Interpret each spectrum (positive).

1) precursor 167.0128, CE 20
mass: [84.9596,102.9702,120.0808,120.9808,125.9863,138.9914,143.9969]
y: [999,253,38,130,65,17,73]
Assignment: Likely inorganic or metal-containing ion. Confidence 0.80.

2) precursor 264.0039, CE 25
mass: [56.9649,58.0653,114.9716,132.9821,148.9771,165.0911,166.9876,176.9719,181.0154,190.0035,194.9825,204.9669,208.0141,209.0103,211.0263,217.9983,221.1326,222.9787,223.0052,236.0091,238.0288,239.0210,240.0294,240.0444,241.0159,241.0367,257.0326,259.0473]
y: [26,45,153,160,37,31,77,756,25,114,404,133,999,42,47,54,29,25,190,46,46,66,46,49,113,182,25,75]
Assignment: Likely inorganic or metal-containing ion. Confidence 0.80.

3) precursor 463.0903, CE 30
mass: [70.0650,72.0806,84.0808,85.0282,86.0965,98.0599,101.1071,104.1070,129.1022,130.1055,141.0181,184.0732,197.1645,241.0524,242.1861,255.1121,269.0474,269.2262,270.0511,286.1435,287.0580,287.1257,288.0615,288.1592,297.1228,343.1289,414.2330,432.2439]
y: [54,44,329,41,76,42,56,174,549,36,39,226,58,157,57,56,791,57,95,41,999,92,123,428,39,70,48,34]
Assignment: Likely Oxazepam glucuronide, O=C1Nc2ccc(Cl)cc2C(c2ccccc2)=NC1OC1OC(C(=O)O)C(O)C(O)C1O or a close isomer (C21H19ClN2O8, [M+H]+). Confidence 0.79.
Annotated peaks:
- 343.1289 C18H19N2O5+
- 287.0580 C15H12ClN2O2+
- 269.0474 C15H10ClN2O+
- 255.1121 C15H15N2O2+
- 241.0524 C14H10ClN2+
- 129.1022 C6H13N2O+
- 101.1071 C5H13N2+
- 98.0599 C5H8NO+
- 86.0965 C5H12N+
- 85.0282 C4H5O2+
- 84.0808 C5H10N+
- 72.0806 C4H10N+
- 70.0650 C4H8N+
Candidates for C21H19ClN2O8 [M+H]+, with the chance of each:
- Oxazepam glucuronide, O=C1Nc2ccc(Cl)cc2C(c2ccccc2)=NC1OC1OC(C(=O)O)C(O)C(O)C1O: 79%
- other: 21%

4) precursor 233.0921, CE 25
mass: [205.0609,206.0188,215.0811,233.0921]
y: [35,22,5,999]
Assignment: Likely formula C12H12N2O3 ([M+H]+, ion C12H13N2O3+). Confidence 0.84.
Annotated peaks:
- 233.0921 C12H13N2O3+ precursor
- 215.0811 C12H11N2O2+
- 205.0609 C10H9N2O3+
Candidates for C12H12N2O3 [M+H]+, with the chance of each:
- nalidixic acid, CCn1cc(C(=O)O)c(=O)c2ccc(C)nc21: 32%
- other: 68%

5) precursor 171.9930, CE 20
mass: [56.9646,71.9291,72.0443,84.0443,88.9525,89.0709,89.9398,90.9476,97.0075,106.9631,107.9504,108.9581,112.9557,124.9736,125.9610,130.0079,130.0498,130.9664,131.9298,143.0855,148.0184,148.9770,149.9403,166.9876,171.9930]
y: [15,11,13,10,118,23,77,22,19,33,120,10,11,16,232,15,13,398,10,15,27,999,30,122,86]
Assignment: Likely inorganic or metal-containing ion. Confidence 0.80.

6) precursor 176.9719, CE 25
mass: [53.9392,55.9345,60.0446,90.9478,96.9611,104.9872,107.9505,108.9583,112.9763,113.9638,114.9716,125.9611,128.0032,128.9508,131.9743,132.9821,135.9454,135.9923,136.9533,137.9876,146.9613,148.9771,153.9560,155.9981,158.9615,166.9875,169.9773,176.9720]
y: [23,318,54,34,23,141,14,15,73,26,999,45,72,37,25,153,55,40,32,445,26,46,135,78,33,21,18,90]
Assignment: Likely inorganic or metal-containing ion. Confidence 0.80.

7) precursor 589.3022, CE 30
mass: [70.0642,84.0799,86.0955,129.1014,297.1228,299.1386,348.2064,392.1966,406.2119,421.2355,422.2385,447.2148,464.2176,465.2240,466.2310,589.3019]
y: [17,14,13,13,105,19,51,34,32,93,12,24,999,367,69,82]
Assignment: Likely formula C33H40N4O6 ([M+H]+, ion C33H41N4O6+). Likely class: Tetrapyrroles and derivatives. Confidence 0.83.
Annotated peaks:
- 589.3019 C33H41N4O6+ precursor
- 464.2176 C26H30N3O5+
- 348.2064 C22H26N3O+
- 297.1228 C17H17N2O3+
Candidates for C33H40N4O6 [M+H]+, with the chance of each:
- CC=C1C(=CC2=NC(=Cc3[nH]c(CC4NC(=O)C(CC)=C4C)c(C)c3CCC(=O)O)C(CCC(=O)O)=C2C)NC(=O)C1C (in silico): 13%
- other: 87%

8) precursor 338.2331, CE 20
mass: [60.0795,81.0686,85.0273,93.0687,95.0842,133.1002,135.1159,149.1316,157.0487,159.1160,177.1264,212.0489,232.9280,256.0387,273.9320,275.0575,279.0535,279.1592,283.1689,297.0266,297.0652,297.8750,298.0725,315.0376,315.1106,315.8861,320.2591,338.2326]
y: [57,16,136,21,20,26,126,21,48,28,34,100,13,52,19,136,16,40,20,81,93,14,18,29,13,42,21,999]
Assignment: Ion formula probably C19H32NO4+.

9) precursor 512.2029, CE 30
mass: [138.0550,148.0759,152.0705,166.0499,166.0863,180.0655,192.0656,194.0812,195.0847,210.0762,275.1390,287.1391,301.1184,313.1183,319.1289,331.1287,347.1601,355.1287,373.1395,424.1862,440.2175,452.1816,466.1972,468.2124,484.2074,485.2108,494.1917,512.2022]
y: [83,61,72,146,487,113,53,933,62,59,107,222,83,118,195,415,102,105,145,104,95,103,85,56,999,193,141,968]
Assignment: Ion formula probably C26H30N3O8+. Confidence 0.79.
Annotated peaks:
- 512.2022 C26H30N3O8+ precursor
- 494.1917 C26H28N3O7+
- 484.2074 C25H30N3O7+
- 468.2124 C25H30N3O6+
- 466.1972 C25H28N3O6+
- 452.1816 C24H26N3O6+
- 440.2175 C24H30N3O5+
- 424.1862 C23H26N3O5+
- 373.1395 C19H21N2O6+
- 355.1287 C19H19N2O5+
- 347.1601 C18H23N2O5+
- 331.1287 C17H19N2O5+
- 319.1289 C16H19N2O5+
- 313.1183 C17H17N2O4+
- 301.1184 C16H17N2O4+
- 287.1391 C16H19N2O3+
- 275.1390 C15H19N2O3+
- 210.0762 C10H12NO4+
- 194.0812 C10H12NO3+
- 192.0656 C10H10NO3+
- 180.0655 C9H10NO3+
- 166.0863 C9H12NO2+
- 166.0499 C8H8NO3+
- 152.0705 C8H10NO2+
- 148.0759 C9H10NO+
- 138.0550 C7H8NO2+

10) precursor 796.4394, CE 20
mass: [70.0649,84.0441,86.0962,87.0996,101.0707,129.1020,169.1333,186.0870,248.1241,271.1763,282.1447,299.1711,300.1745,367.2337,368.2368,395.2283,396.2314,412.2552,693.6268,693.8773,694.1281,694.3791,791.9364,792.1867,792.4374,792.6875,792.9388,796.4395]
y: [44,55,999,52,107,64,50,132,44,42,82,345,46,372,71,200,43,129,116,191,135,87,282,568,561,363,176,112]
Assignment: Ion formula probably C44H58N7O7+.

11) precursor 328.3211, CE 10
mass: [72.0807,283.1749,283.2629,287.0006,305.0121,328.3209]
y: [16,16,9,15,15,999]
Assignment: Ion formula C20H42NO2+; adduct and structure open.

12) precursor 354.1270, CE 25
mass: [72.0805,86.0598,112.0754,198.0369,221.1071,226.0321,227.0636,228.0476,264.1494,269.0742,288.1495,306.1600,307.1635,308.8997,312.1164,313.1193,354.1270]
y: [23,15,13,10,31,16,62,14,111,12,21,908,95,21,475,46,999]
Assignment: Likely formula C19H19N3O2S ([M+H]+, ion C19H20N3O2S+). A better scan would help confirm this. Confidence 0.90.
Annotated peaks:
- 354.1270 C19H20N3O2S+ precursor
- 312.1164 C17H18N3OS+
- 306.1600 C19H20N3O+
- 264.1494 C17H18N3+
- 227.0636 C13H11N2S+
Candidates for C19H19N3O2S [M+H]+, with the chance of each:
- CC(=O)N1CCN(C2=Nc3ccccc3S(=O)c3ccccc32)CC1 (in silico): 18%
- other: 82%

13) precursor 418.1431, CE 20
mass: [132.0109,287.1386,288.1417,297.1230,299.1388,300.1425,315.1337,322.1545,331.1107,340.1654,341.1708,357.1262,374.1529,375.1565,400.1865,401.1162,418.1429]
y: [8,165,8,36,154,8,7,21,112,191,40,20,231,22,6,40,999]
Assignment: Ion formula probably C20H24N3O5S+. A better scan would help confirm this. Confidence 0.87.
Annotated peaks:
- 418.1429 C20H24N3O5S+ precursor
- 401.1162 C20H21N2O5S+
- 374.1529 C19H24N3O3S+
- 357.1262 C19H21N2O3S+
- 340.1654 C19H22N3O3+
- 331.1107 C17H19N2O3S+
- 322.1545 C19H20N3O2+
- 299.1388 C17H19N2O3+
- 297.1230 C17H17N2O3+
- 287.1386 C16H19N2O3+

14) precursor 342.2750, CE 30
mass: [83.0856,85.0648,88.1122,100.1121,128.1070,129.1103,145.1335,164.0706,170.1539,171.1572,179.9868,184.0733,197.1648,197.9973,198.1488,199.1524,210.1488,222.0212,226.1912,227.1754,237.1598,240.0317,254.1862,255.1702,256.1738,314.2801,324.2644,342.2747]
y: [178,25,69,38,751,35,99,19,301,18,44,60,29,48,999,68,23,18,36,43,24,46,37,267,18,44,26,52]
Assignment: Likely formula C18H35N3O3 ([M+H]+, ion C18H36N3O3+). Confidence 0.89.
Annotated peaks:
- 342.2747 C18H36N3O3+ precursor
- 314.2801 C17H36N3O2+
- 255.1702 C13H23N2O3+
- 227.1754 C12H23N2O2+
- 198.1488 C11H20NO2+
- 170.1539 C10H20NO+
- 145.1335 C7H17N2O+
- 128.1070 C7H14NO+
- 88.1122 C5H14N+
- 83.0856 C6H11+

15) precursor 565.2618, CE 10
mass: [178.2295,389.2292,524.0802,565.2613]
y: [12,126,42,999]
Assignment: Ion formula probably C27H42NaO11+. Confidence 0.81.
Annotated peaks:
- 565.2613 C27H42NaO11+ precursor
- 389.2292 C21H34NaO5+
Candidates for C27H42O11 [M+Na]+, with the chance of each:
- CC12CCC(O)CC1CCC1C2C(O)CC2(C)C1CCC2(O)C(=O)COC1OC(C(=O)O)C(O)C(O)C1O: 18%
- other: 82%

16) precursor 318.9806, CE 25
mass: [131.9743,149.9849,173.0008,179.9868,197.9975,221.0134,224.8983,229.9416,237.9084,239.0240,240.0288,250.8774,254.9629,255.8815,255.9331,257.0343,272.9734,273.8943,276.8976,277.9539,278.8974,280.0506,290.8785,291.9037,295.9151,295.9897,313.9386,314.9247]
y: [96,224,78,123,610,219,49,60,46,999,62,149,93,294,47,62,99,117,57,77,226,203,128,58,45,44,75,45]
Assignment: Likely inorganic or metal-containing ion. Confidence 0.65.

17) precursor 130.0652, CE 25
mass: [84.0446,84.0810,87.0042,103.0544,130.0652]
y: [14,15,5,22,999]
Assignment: Ion formula probably C9H8N+.

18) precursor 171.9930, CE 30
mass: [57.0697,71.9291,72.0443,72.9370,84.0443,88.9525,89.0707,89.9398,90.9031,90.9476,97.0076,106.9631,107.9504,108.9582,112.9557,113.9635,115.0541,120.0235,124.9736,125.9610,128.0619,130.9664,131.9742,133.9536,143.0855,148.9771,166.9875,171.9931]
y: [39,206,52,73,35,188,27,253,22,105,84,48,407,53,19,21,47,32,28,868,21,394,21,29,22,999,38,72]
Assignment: Likely inorganic or metal-containing ion. Confidence 0.80.

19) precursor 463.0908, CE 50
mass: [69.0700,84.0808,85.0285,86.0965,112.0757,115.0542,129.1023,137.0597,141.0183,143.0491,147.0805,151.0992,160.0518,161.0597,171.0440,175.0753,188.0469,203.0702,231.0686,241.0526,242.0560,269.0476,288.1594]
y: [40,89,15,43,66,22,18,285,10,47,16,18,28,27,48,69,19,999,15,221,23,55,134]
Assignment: Likely Oxazepam glucuronide, O=C1Nc2ccc(Cl)cc2C(c2ccccc2)=NC1OC1OC(C(=O)O)C(O)C(O)C1O or a close isomer (C21H19ClN2O8, [M+H]+). A better scan would help confirm this. Confidence 0.73.
Annotated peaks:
- 269.0476 C15H10ClN2O+
- 241.0526 C14H10ClN2+
- 203.0702 C12H11O3+
- 175.0753 C11H11O2+
- 171.0440 C11H7O2+
- 143.0491 C10H7O+
- 137.0597 C8H9O2+
- 112.0757 C6H10NO+
- 86.0965 C5H12N+
- 84.0808 C5H10N+
- 69.0700 C5H9+
Candidates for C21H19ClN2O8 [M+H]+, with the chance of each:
- Oxazepam glucuronide, O=C1Nc2ccc(Cl)cc2C(c2ccccc2)=NC1OC1OC(C(=O)O)C(O)C(O)C1O: 73%
- other: 27%

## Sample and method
Study organism: Homo sapiens
Title: Recurrent unidentified spectra of human plasma (consensus spectra)
